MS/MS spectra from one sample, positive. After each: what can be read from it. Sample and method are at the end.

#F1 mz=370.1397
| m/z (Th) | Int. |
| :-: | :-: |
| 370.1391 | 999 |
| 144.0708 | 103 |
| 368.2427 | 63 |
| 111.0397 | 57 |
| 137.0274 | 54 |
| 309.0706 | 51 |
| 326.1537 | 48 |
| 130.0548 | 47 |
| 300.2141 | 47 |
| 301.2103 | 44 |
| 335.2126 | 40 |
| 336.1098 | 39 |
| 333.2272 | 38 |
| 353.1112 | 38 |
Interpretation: Mass differences fit NH3 to 353.1112. No formula scored well. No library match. Retention 806 s.

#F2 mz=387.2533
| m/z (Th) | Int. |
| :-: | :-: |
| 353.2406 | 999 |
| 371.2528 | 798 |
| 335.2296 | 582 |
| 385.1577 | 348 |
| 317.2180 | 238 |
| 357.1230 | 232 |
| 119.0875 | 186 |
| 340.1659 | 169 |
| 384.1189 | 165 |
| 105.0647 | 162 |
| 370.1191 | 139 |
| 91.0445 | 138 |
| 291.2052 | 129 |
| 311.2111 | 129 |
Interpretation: The ion is C24H35O4+. A better scan would help confirm this. Retention 801 s.

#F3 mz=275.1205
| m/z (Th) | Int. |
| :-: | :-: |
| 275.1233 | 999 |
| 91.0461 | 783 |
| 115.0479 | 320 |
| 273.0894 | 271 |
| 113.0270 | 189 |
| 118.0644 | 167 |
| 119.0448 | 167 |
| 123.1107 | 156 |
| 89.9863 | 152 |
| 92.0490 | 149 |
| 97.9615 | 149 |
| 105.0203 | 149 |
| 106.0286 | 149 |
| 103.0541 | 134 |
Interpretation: Small ions: 103.0541 C8H7+. No formula scored well. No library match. Retention 797 s.

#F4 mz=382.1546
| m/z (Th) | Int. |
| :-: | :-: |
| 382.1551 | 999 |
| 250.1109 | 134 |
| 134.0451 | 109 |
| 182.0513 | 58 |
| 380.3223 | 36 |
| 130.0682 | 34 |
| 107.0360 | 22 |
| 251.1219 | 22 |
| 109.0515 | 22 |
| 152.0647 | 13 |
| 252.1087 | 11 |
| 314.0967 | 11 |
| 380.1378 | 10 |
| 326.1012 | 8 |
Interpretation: Tentatively CSc1nc(NCC=C(C)C)c2ncn(C3OC(CO)C(O)C3O)c2n1 (C16H23N5O4S, [M+H]+). Confidence 0.68. Retention 799 s.
Ranked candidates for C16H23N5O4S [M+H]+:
- 0.68 CSc1nc(NCC=C(C)C)c2ncn(C3OC(CO)C(O)C3O)c2n1
- 0.32 other
Peaks:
- 382.1551 precursor
- 252.1087 C10H14N5O3+
- 251.1219 C13H19N2OS+
- 182.0513 C8H10N2OS+•
- 152.0647 C9H12S+•
- 134.0451 C4H8NO4+
- 130.0682 C6H12NS+
- 109.0515 C4H5N4+
- 107.0360 C4H3N4+

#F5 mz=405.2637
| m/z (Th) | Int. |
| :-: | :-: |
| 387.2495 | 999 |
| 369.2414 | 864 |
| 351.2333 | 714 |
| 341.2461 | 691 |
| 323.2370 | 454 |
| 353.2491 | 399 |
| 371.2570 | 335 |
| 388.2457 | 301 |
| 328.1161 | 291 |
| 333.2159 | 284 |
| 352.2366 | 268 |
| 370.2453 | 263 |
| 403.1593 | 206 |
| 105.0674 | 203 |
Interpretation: Ion C24H37O5+, likely [M+H]+ of C24H36O5; structure open. Retention 800 s.

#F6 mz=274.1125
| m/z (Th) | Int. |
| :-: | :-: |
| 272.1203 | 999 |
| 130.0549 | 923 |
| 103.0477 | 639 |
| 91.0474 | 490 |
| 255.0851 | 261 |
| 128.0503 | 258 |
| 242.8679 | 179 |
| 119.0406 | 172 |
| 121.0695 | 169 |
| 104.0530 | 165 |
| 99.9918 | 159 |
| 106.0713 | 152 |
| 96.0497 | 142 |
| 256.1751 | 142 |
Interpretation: Small ions: 128.0503 C9H6N+. No formula scored well. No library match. Retention 812 s.

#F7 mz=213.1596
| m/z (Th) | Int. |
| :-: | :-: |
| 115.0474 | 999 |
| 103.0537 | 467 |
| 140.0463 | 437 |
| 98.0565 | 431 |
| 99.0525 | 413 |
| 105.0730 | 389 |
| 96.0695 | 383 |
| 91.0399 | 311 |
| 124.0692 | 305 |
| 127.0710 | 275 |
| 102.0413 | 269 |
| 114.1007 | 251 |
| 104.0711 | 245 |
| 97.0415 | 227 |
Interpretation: Small ions: 104.0711 C4H10NO2+. No formula scored well. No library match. Retention 811 s.

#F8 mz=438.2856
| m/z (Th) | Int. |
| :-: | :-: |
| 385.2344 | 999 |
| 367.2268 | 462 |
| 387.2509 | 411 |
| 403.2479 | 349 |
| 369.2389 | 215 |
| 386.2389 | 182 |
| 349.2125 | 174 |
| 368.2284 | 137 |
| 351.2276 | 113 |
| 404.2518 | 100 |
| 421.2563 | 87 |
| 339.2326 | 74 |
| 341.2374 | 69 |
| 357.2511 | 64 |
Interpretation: Best ion formula, uncertain: C24H40NO6+. This ion alone may not settle the call. Retention 808 s.

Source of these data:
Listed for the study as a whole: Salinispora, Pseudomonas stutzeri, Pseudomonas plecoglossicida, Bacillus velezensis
MS platform: micrOTOF-Q II
Preparation in this study: Cultivation in A1 liquid medium, ethyl acetate extraction, LC-MS on micrOTOF-Q II.
Medium: A1 liquid medium
Material: culture extract
Extract: ethyl acetate
Title: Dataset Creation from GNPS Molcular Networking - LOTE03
